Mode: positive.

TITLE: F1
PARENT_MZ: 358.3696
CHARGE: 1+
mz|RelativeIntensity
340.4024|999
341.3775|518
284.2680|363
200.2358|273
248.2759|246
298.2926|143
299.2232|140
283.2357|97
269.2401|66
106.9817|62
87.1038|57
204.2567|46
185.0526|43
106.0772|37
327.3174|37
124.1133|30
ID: Ion formula probably C22H48NO2+. Retention time: 20.3 min.

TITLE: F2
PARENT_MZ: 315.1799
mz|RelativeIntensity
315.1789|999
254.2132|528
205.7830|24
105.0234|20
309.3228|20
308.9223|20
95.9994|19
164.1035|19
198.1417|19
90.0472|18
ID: Ion formula probably C14H28NaO6+. Another ion of the same compound would help confirm this. Retention time: 3.1 min.

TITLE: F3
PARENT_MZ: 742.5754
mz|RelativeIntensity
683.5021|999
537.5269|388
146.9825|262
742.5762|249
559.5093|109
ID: Main product ions: 683.5021 C37H73NaO7P+, 537.5269 C35H69O3+, 146.9825 C2H5NaO4P+. Ion C40H82NNaO7P+, likely [M+Na]+ of C40H82NO7P; structure open. Class: Glycerophospholipids. Retention time: 21.8 min.

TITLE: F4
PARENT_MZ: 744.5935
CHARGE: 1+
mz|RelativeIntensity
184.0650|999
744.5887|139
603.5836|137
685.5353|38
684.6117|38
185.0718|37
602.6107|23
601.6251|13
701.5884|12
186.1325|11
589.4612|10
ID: Ion formula probably C42H83NO7P+. Retention time: 20.3 min.

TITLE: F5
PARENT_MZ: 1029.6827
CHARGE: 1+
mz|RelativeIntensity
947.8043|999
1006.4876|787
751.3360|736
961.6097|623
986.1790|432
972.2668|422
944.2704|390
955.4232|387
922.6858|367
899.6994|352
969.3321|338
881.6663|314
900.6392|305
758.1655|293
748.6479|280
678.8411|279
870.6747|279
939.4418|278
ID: Neutral losses: C5H7NO3 to 900.6392. Retention time: 14.5 min.

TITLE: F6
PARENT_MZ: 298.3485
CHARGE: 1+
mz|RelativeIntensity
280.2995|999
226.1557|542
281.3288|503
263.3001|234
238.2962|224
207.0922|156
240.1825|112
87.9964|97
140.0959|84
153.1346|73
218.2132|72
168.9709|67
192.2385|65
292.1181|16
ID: Ion formula probably C20H44N+. Some main peaks are unassigned, so the spectrum may be mixed. Retention time: 15.6 min.

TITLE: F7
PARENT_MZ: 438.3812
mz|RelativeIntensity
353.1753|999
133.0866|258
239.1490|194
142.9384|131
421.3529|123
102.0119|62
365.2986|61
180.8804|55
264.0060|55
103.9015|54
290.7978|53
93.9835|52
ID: Ion formula probably C23H52NO6+. Some main peaks are unassigned, so the spectrum may be mixed. Retention time: 6.3 min.

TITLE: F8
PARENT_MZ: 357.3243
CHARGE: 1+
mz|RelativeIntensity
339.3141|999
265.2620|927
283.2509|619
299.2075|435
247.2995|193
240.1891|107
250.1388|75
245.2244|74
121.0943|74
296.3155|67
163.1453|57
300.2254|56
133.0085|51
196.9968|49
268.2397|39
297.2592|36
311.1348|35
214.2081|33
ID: Neutral losses: H2O to 339.3141. Low-mass fragments fit 163.1453 C7H19N2O2+. Retention time: 5.8 min.

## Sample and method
Species: Homo sapiens
Instrument: LTQ Orbitrap Velos
Time: 48 h
Strain: HEK293T
Treatment: viral protein NSP2 plasmid
Material: cells
Title: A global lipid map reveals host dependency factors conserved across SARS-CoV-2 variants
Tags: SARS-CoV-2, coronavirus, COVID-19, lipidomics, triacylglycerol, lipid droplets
